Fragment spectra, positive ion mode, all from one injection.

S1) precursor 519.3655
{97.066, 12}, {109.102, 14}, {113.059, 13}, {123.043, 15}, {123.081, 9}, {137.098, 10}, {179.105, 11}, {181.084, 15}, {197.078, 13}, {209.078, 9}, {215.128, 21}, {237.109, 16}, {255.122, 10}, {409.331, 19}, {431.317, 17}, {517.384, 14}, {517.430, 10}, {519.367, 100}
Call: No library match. No formula scored well. Low-mass fragments fit 97.066 C6H9O+. It comes off at 10.4 min.

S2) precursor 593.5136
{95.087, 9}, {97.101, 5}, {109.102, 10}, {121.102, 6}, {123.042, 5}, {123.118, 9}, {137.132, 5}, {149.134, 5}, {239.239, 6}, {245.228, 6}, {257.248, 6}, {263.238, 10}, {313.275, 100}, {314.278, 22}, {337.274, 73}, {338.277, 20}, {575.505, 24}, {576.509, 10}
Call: Best ion formula, uncertain: C37H69O5+. It comes off at 10.5 min.
Fragment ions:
  97.101 C7H13+
  109.102 C8H13+
  121.102 C9H13+
  123.118 C9H15+
  149.134 C11H17+
  245.228 C18H29+
  257.248 C16H33O2+
  263.238 C18H31O+
  313.275 C19H37O3+
  337.274 C21H37O3+
  575.505 C37H67O4+

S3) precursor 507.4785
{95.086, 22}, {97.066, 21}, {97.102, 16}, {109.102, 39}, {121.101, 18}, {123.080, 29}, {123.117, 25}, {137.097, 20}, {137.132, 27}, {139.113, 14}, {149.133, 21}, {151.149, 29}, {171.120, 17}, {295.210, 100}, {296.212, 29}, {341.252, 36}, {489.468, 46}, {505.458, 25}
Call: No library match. No formula scored well. Neutral losses: H2O to 489.468. Low-mass fragments fit 151.149 C11H19+, 149.133 C11H17+, 137.132 C10H17+, 137.097 C9H13O+, 123.117 C9H15+, 121.101 C9H13+, 109.102 C8H13+, 97.102 C7H13+, 97.066 C6H9O+, 95.086 C7H11+. It comes off at 10.5 min.

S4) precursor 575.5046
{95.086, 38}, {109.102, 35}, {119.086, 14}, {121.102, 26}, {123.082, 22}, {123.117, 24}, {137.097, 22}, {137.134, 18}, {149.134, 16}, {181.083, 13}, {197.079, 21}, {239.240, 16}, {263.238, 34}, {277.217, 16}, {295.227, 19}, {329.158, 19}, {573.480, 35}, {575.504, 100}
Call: Ion formula C37H67O4+; adduct and structure open. It comes off at 10.5 min.

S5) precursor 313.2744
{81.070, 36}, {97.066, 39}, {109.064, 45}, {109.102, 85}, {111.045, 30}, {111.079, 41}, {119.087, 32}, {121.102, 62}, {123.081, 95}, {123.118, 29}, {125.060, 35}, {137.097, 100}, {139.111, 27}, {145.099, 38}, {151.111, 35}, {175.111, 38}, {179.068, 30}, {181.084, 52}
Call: Ion formula C19H37O3+; adduct and structure open. A better scan would help confirm this. It comes off at 10.5 min.

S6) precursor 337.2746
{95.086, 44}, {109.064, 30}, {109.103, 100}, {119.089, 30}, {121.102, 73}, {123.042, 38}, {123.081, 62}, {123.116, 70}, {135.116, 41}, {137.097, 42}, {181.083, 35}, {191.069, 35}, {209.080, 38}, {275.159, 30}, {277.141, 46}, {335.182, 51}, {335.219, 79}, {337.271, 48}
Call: Ion formula C21H37O3+; adduct and structure open. It comes off at 10.5 min.

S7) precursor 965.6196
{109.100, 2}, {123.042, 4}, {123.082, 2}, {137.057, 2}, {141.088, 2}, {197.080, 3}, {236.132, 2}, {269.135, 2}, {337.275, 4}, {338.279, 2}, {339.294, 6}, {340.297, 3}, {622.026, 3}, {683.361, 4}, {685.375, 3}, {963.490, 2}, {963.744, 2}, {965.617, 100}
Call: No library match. No formula scored well. It comes off at 10.6 min.

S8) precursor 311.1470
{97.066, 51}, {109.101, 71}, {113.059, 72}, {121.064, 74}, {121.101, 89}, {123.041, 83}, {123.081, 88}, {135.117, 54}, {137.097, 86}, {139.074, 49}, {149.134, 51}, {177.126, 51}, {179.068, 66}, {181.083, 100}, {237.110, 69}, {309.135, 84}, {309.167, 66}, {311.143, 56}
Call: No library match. No formula scored well. Low-mass fragments fit 137.097 C9H13O+, 135.117 C10H15+, 109.101 C8H13+, 97.066 C6H9O+. It comes off at 10.6 min.

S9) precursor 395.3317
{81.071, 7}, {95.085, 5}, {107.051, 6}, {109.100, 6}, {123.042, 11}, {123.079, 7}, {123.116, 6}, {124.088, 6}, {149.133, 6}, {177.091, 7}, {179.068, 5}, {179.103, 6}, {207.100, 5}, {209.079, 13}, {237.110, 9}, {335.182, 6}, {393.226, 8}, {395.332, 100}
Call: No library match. No formula scored well. Low-mass fragments fit 149.133 C11H17+, 123.116 C9H15+, 81.071 C6H9+. It comes off at 10.6 min.

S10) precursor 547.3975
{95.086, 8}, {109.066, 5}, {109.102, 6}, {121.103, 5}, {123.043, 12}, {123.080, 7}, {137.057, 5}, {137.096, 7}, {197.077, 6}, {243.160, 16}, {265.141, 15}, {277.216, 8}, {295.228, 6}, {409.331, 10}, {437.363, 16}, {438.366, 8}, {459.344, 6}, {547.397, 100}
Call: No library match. No formula scored well. Low-mass fragments fit 109.102 C8H13+, 95.086 C7H11+. It comes off at 10.8 min.

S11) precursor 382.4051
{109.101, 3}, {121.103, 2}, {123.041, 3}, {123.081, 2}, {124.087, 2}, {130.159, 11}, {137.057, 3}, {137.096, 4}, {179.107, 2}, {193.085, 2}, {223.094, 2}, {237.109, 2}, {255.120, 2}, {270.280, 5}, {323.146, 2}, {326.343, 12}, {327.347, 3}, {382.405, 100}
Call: Best ion formula, uncertain: C25H52NO+. It comes off at 10.8 min.

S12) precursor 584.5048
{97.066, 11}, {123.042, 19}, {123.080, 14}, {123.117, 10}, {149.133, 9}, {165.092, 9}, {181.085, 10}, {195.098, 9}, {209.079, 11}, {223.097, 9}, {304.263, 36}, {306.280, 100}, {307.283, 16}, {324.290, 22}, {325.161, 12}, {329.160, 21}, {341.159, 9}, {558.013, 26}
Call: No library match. No formula scored well. Low-mass fragments fit 165.092 C10H13O2+, 149.133 C11H17+, 123.117 C9H15+, 97.066 C6H9O+. It comes off at 10.9 min.

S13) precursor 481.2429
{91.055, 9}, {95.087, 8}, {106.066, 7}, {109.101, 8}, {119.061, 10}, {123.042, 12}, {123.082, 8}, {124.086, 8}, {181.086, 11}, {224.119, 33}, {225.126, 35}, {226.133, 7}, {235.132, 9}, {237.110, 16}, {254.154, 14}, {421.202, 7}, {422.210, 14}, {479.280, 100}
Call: Best ion formula, uncertain: C23H38NaO9+. It comes off at 10.9 min.

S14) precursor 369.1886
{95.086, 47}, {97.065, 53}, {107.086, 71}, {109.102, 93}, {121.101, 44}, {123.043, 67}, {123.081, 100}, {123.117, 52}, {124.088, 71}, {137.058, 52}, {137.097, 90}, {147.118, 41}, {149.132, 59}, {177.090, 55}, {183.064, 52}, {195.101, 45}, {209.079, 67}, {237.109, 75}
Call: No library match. No formula scored well. Low-mass fragments fit 147.118 C11H15+, 123.117 C9H15+, 121.101 C9H13+, 107.086 C8H11+, 97.065 C6H9O+, 95.086 C7H11+. It comes off at 11.0 min.

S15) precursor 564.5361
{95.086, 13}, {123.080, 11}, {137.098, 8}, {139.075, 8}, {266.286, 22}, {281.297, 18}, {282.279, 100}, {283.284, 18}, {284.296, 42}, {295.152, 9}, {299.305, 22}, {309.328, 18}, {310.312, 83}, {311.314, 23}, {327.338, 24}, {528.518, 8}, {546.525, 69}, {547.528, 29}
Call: Likely formula C36H69NO3 ([M+H]+, ion C36H70NO3+). It comes off at 11.0 min.
Fragment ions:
  95.086 C7H11+
  139.075 C8H11O2+
  266.286 C18H36N+
  282.279 C18H36NO+
  284.296 C18H38NO+
  310.312 C20H40NO+
  546.525 C36H68NO2+
Possible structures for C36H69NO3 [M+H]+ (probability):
  CCCCCCCCC=CCCCCCCCC(=O)NC(CO)C(=O)CCCCCCCCCCCCCCC (in silico) 0.12
  (2-amino-3-hydroxyoctadec-4-enyl) (Z)-octadec-9-enoate, CCCCCCCCC=CCCCCCCCC(=O)OCC(N)C(O)C=CCCCCCCCCCCCCC 0.09
  something else 0.79

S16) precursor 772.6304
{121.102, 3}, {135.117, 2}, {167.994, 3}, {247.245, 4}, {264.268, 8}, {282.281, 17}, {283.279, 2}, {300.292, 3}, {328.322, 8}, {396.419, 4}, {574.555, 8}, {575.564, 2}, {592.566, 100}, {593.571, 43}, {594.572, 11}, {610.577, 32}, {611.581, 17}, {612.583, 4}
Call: Likely formula C44H85NO9 ([M+H]+, ion C44H86NO9+). Likely class: Sphingolipids. It comes off at 11.1 min.
Fragment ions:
  282.281 C18H36NO+
  328.322 C20H42NO2+
  574.555 C38H72NO2+
  592.566 C38H74NO3+
  610.577 C38H76NO4+
  611.581 C42H75O2+

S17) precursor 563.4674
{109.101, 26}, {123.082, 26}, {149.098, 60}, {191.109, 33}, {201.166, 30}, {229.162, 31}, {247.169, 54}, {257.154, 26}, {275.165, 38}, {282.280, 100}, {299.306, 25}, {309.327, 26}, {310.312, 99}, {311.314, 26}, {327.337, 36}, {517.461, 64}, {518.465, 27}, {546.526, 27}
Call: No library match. No formula scored well. Neutral losses: CH2O2 to 517.461. Low-mass fragments fit 109.101 C8H13+. It comes off at 11.1 min.

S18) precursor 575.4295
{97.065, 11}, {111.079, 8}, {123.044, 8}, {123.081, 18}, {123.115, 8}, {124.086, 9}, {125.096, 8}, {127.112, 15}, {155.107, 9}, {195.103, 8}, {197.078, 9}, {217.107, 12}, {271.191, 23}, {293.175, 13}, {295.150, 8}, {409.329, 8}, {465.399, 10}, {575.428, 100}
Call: Best ion formula, uncertain: C33H60NaO6+. It comes off at 11.2 min.
Fragment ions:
  97.065 C6H9O+
  111.079 C5H12NaO+
  125.096 C8H13O+
  127.112 C8H15O+
  155.107 C9H15O2+
  197.078 C8H14NaO4+
  217.107 C10H17O5+
  271.191 C15H27O4+
  293.175 C17H25O4+
  409.329 C23H46NaO4+

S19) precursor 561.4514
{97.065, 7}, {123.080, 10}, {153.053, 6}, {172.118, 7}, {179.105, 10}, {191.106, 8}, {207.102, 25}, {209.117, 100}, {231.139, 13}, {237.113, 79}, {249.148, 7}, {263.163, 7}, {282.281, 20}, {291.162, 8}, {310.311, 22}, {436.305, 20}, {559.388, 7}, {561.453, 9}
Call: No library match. No formula scored well. It comes off at 11.3 min.

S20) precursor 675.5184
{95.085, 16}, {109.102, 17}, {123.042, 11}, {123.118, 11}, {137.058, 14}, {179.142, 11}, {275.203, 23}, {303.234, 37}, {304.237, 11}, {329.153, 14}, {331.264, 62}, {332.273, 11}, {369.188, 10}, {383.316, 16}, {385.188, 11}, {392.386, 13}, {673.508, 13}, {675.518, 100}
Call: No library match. No formula scored well. Low-mass fragments fit 109.102 C8H13+, 95.085 C7H11+. It comes off at 11.4 min.

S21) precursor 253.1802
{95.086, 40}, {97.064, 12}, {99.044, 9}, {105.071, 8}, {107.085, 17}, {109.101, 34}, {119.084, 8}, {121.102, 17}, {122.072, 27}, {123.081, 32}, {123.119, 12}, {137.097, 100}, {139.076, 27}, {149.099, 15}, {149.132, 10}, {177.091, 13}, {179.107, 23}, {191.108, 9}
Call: Likely formula C15H24O3 ([M+H]+, ion C15H25O3+). It comes off at 11.4 min.
Fragment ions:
  95.086 C7H11+
  97.064 C6H9O+
  99.044 C5H7O2+
  105.071 C8H9+
  107.085 C8H11+
  109.101 C8H13+
  121.102 C9H13+
  122.072 C8H10O+•
  137.097 C9H13O+
  139.076 C8H11O2+
  149.132 C11H17+
  179.107 C11H15O2+

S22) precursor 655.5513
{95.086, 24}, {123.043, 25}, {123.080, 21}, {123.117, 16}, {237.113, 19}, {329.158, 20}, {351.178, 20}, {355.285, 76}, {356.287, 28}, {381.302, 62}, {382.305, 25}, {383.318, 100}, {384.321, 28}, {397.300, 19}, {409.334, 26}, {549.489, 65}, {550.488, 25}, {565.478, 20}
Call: Best ion formula, uncertain: C39H75O7+. It comes off at 11.4 min.
Fragment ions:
  95.086 C7H11+
  123.117 C9H15+
  237.113 C13H17O4+
  355.285 C21H39O4+
  381.302 C23H41O4+
  383.318 C23H43O4+
  409.334 C25H45O4+
  549.489 C35H65O4+

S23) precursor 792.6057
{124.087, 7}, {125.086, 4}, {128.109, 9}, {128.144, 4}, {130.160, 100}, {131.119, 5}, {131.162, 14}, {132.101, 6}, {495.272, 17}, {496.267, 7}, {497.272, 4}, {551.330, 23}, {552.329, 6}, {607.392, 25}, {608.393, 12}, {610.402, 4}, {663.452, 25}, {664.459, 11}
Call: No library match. No formula scored well. Low-mass fragments fit 131.119 C6H15N2O+, 130.160 C8H20N+, 124.087 C6H10N3+. It comes off at 11.6 min.

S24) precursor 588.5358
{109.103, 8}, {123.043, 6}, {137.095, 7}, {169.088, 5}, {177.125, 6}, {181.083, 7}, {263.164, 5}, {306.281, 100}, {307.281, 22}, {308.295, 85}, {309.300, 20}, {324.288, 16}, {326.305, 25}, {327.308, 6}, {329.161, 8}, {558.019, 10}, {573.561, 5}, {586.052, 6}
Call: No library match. Candidate ion formulas, none certain: C38H70NO3+, score 0.52. The first would be C38H69NO3 as [M+H]+. Under C38H70NO3+: fragment formulas: 326.305 C20H40NO2+, 308.295 C20H38NO+, 306.281 C20H36NO+, 263.164 C16H23O3+. It comes off at 11.6 min.

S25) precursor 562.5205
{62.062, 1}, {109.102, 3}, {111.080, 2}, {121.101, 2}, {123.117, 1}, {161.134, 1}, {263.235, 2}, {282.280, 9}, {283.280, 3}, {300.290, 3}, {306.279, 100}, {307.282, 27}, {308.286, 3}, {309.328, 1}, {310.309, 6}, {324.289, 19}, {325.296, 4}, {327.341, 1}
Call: Likely formula C36H67NO3 ([M+H]+, ion C36H68NO3+). It comes off at 11.6 min.
Fragment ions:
  282.280 C18H36NO+
  306.279 C20H36NO+
  324.289 C20H38NO2+
Possible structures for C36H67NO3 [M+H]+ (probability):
  CCCCCC=CCC=CCCCCCCCC(=O)NCCOC(=O)CCCCCCCCCCCCCCC (in silico) 0.15
  N-hexadecanoyl-N-(2-hydroxyethyl)octadeca-9,12-dienamide, CCCCCC=CCC=CCCCCCCCC(=O)N(CCO)C(=O)CCCCCCCCCCCCCCC 0.07
  2-(hexadecanoylamino)ethyl (9Z,12Z)-octadeca-9,12-dienoate, CCCCCC=CCC=CCCCCCCCC(=O)OCCNC(=O)CCCCCCCCCCCCCCC 0.06
  something else 0.72

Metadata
Source given for the study: food metagenome
Acquired on: maXis
Preparation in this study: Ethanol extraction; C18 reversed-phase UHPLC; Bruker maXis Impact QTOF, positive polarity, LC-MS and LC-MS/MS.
Sample: setting: Amazon food; food: Cheese pastry; method: C18 RP-UHPLC, maXis Impact, positive mode; extract: ethanol; material: food
Study: UrbanizationGradient Foods
Keywords: food, amazon
